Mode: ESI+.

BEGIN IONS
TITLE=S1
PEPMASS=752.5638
79.020 7
133.073 5
143.057 5
145.075 6
158.940 7
171.096 5
184.052 21
203.159 14
204.163 5
294.306 8
301.113 7
307.288 14
321.125 5 C17H22O4P+
339.283 5
361.266 100
362.266 17
363.275 5
392.283 29
393.286 18
437.183 27
611.546 9
612.544 6
689.494 6
750.481 6
END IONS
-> Tentatively the lipid PE O-38:5 (C43H78NO7P, [M+H]+). A better scan would help confirm this. Estimated probability 0.56. Retention 375 s.

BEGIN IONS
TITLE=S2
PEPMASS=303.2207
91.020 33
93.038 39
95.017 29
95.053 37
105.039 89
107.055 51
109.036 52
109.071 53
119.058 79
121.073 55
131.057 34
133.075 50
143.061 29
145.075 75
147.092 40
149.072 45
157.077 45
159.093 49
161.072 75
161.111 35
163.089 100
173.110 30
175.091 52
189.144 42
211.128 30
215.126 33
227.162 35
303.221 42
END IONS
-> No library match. No formula scored well. Retention 46 s.

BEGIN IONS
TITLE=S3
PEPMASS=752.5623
79.021 5
91.023 5
112.084 5
121.069 6
147.091 7
171.096 5
173.112 7
197.100 5
203.160 10
203.955 8
269.215 13 C19H27N+•
295.141 6
303.220 6
307.284 12
316.121 6
330.271 6
361.265 100
362.267 27
392.283 13
393.289 13
437.186 20
444.853 6
612.535 5 C40H70NO3+ (C3H9O4P lost)
END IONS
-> Tentative composition C43H79NO7P+. A better scan would help confirm this. Estimated probability 0.79. Retention 371 s.

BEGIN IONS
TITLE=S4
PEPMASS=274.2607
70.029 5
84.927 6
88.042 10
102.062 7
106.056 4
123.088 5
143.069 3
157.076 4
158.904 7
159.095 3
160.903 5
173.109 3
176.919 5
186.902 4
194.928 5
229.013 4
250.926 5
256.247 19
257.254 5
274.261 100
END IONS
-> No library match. No formula scored well. Low-mass fragments fit 70.029 C3H4NO+. Retention 205 s.

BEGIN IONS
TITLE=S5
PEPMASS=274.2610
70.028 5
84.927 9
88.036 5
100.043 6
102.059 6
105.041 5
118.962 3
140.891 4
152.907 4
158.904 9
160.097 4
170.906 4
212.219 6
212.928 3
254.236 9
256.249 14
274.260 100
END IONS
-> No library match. No formula scored well. Neutral losses: H2O to 256.249. Retention 214 s.

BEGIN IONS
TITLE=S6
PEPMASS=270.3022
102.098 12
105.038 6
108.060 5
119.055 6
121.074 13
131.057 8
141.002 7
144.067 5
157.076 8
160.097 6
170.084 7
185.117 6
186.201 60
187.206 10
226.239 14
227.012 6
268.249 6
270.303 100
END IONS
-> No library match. No formula scored well. Retention 266 s.

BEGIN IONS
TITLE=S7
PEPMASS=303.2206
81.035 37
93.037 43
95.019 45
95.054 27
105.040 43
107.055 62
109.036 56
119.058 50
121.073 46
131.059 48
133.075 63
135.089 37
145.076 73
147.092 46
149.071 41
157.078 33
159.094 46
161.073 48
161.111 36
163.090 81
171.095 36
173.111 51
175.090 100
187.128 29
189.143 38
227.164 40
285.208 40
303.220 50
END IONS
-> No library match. No formula scored well. Retention 78 s.

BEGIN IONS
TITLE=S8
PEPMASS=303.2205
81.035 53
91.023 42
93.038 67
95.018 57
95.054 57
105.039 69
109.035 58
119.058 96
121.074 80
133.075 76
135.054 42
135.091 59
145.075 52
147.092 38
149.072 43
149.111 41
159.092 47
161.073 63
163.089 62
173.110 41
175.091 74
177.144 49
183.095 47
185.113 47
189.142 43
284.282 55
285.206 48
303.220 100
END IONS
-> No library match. No formula scored well. Retention 265 s.

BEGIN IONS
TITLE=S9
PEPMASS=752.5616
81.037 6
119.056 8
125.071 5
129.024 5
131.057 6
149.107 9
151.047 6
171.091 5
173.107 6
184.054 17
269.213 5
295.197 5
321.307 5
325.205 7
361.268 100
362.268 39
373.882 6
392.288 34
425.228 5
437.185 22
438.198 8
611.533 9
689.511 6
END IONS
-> Tentative composition C43H79NO7P+. Retention 364 s.

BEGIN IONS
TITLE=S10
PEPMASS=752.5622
86.060 3
97.031 6
121.071 5
129.027 6
133.075 9
135.091 4
147.092 4
175.088 4
184.052 9
199.130 4
203.162 9
237.092 4
245.210 3
269.216 7
287.221 4 C16H31O4+
294.303 5
307.288 11
330.269 5
361.267 100
362.268 33
392.285 28
393.291 6
437.182 11
466.323 4
519.268 4
611.535 10
612.529 3
750.637 5
END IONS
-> Tentative composition C43H79NO7P+. A better scan would help confirm this. Estimated probability 0.71. Retention 406 s.

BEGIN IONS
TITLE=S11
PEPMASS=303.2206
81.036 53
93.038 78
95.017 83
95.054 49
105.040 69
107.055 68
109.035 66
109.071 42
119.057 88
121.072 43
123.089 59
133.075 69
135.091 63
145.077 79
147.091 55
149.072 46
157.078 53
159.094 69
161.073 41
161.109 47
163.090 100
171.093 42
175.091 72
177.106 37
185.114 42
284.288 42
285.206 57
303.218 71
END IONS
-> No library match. No formula scored well. Retention 267 s.

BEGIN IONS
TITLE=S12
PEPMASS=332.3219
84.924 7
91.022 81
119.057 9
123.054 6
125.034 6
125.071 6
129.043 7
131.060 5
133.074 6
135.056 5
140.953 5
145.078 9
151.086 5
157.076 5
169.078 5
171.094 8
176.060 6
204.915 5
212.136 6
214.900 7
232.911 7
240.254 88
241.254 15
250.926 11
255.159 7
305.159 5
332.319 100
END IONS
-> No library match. No formula scored well. Low-mass fragments fit 125.071 C6H9N2O+. Retention 367 s.

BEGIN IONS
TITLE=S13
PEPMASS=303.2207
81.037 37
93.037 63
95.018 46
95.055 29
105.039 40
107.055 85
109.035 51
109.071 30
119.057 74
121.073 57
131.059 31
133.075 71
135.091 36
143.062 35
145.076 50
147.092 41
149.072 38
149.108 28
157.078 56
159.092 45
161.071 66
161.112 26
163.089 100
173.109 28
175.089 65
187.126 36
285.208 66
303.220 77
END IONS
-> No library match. No formula scored well. Retention 39 s.

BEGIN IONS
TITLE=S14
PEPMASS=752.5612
105.041 6
107.055 5
109.070 8
119.061 6
129.026 6
131.058 5
147.090 6
149.111 5
157.079 5
161.111 6
173.111 5
184.050 6
185.113 6
201.143 6
203.160 10
269.211 5 C16H29O3+
294.302 9
307.292 14
308.294 7
361.266 100
362.270 17
363.272 7
392.284 34
437.190 18
438.191 5
611.539 12 C41H71O3+ (C2H8NO4P lost)
689.507 6
690.510 6
END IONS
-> Tentative composition C43H79NO7P+. A better scan would help confirm this. Estimated probability 0.74. Retention 404 s.

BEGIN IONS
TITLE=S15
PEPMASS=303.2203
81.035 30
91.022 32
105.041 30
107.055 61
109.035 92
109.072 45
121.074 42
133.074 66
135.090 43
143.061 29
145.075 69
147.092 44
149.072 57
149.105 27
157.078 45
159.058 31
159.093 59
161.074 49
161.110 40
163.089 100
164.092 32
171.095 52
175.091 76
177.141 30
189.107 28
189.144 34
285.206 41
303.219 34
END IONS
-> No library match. No formula scored well. Retention 264 s.

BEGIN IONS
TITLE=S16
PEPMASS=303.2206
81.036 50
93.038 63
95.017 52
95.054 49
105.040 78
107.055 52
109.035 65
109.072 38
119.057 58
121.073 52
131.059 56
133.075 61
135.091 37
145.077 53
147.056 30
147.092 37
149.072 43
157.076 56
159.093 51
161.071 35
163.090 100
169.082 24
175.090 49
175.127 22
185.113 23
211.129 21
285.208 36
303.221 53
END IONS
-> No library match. No formula scored well. Retention 195 s.

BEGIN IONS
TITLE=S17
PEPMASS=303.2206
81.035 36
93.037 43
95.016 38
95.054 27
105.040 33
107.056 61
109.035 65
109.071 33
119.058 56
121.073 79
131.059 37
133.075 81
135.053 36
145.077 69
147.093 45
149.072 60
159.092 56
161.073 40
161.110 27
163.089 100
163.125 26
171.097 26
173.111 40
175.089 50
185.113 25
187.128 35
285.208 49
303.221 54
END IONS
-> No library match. No formula scored well. Neutral losses: H2O to 285.208. Retention 116 s.

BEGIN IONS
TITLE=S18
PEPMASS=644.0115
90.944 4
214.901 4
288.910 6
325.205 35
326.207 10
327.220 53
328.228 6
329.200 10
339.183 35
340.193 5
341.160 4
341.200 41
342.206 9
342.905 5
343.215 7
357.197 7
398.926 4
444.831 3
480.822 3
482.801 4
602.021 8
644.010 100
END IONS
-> Likely inorganic or metal-containing ion. A better scan would help confirm this. Estimated probability 0.78. Retention 6 s.

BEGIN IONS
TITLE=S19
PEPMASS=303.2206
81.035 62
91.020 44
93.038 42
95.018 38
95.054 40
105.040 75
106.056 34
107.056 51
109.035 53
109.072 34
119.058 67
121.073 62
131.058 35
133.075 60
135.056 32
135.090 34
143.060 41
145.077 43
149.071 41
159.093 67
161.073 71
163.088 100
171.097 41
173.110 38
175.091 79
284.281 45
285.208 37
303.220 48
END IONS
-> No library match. No formula scored well. Retention 269 s.

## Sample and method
MS platform: maXis
Study design: Soft coral Sarcophyton colonies were collected at many reef sites and extracted for untargeted LC-MS/MS metabolomics. The design allows comparison of chemistry between two species and between genetic clades of S. glaucum.
Sample: run type: blank; method: C18 reverse phase, ESI positive, maXis
Title: Sarcophyton coral samples from Palau
MassIVE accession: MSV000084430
